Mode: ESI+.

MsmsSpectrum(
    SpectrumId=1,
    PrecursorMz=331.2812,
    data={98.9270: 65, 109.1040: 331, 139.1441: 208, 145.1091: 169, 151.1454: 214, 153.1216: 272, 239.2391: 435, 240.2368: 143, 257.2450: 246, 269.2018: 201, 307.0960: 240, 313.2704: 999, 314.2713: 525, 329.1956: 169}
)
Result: Best ion formula, uncertain: C19H39O4+. A better scan would help confirm this. Much of the strong signal is not assigned to this ion. Eluted at 7.5 min.

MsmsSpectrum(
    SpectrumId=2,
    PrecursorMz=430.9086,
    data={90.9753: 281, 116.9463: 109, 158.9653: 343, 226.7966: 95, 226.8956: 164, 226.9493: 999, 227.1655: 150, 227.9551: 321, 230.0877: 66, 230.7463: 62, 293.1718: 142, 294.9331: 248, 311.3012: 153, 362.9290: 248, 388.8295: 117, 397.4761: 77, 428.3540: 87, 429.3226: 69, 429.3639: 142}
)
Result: Likely inorganic or metal-containing ion. Estimated probability 0.80. Eluted at 9.4 min.

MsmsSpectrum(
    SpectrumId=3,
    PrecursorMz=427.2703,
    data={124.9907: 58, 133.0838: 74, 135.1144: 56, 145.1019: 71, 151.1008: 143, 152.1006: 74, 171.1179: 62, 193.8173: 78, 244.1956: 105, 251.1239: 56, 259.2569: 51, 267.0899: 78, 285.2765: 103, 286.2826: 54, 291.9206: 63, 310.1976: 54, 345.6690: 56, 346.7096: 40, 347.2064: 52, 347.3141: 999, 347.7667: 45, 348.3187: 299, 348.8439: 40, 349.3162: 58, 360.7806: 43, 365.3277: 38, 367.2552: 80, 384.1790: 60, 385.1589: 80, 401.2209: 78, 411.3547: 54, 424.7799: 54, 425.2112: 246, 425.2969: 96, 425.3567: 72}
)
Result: Likely 2-[2-(2-tetradecoxyethoxy)ethoxy]ethyl hydrogen sulfate, CCCCCCCCCCCCCCOCCOCCOCCOS(=O)(=O)O or a close isomer (C20H42O7S, [M+H]+). Estimated probability 0.71. Eluted at 7.4 min.
Annotated peaks: m/z 347.3141 C20H43O4+; m/z 285.2765 C18H37O2+; m/z 171.1179 C13H15+; m/z 145.1019 C11H13+; m/z 124.9907 C2H5O4S+
Ranked candidates for C20H42O7S [M+H]+: 2-[2-(2-tetradecoxyethoxy)ethoxy]ethyl hydrogen sulfate, CCCCCCCCCCCCCCOCCOCCOCCOS(=O)(=O)O 71%; other 29%

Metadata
Organism: Homo sapiens
MS platform: maXis
Sample: extract: ethanol-water (1:1); material: skin swab; clinical group: healthy; method: electrospray ionization (positive), C18 reverse phase, maXis Impact
Dataset: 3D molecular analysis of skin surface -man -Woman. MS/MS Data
